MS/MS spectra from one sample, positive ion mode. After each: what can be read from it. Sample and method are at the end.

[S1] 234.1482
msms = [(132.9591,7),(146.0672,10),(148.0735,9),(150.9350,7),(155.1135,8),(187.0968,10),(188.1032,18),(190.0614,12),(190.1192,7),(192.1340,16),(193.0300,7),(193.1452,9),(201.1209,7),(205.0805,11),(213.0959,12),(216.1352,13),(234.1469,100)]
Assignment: Best ion formula, uncertain: C14H20NO2+. This spectrum alone may not be enough to confirm it. Retention time: 289 s.

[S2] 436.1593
msms = [(86.0953,11),(107.0485,19,"C7H7O+"),(113.0209,6),(123.0431,39,"C7H7O2+"),(129.1021,9),(130.0540,6),(133.0626,27),(136.0592,6),(147.0439,11,"C9H7O2+"),(159.0016,6),(159.0291,7),(159.0706,6),(171.0730,6),(177.0365,6),(188.0448,7),(243.1010,100,"C15H15O3+"),(244.1010,13,"C7H18NO8+"),(261.0803,6),(263.1443,8),(267.1037,16,"C20H13N+•"),(305.1452,9),(308.1019,25,"C19H16O4+•"),(359.1660,12),(383.1133,18),(397.4829,6),(419.1295,9,"C21H23O9+"),(434.1972,24),(436.1553,12,"C21H26NO9+ precursor")]
Assignment: C21H26NO9+; most likely C21H22O9 as [M+NH4]+. No structure assigned. Retention time: 283 s.
Chance of each structure for C21H22O9 [M+NH4]+: Equol 7-O-glucuronide, O=C(O)C1OC(Oc2ccc3c(c2)OCC(c2ccc(O)cc2)C3)C(O)C(O)C1O 22% | O=C(CCc1ccccc1)c1cc(O)ccc1OC1OC(C(=O)O)C(O)C(O)C1O 3% | other 75%

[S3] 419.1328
msms = [(85.0286,17,"C4H5O2+"),(107.0489,18,"C7H7O+"),(113.0183,7),(123.0421,33),(133.0622,28),(147.0412,22),(159.0249,14),(165.0542,6,"C9H9O3+"),(177.0442,7),(188.0479,7),(201.0553,11),(219.0650,13,"C12H11O4+"),(243.0997,74,"C15H15O3+"),(244.1001,9),(245.0404,9),(255.0956,10),(267.0989,30,"C17H15O3+"),(281.1242,8),(285.1137,11),(299.1415,16),(308.0645,7),(308.1028,100,"C19H16O4+•"),(309.1093,19,"C19H17O4+"),(339.1248,11),(357.0788,8),(375.0910,6),(383.1109,71,"C21H19O7+"),(384.1169,20)]
Assignment: C21H23O9+; most likely C21H22O9 as [M+H]+. No structure assigned. Retention time: 283 s.
Chance of each structure for C21H22O9 [M+H]+: Equol 7-O-glucuronide, O=C(O)C1OC(Oc2ccc3c(c2)OCC(c2ccc(O)cc2)C3)C(O)C(O)C1O 18% | Equol 4'-O-glucuronide, O=C(O)C1OC(Oc2ccc(C3COc4cc(O)ccc4C3)cc2)C(O)C(O)C1O 3% | other 79%

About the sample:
Organism or sample type: Mus musculus
Instrument: Bruker impact HD (Q-TOF)
Preparation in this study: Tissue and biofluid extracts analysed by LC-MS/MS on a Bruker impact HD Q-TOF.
Run details: time: embryonic day 17.5
Dataset: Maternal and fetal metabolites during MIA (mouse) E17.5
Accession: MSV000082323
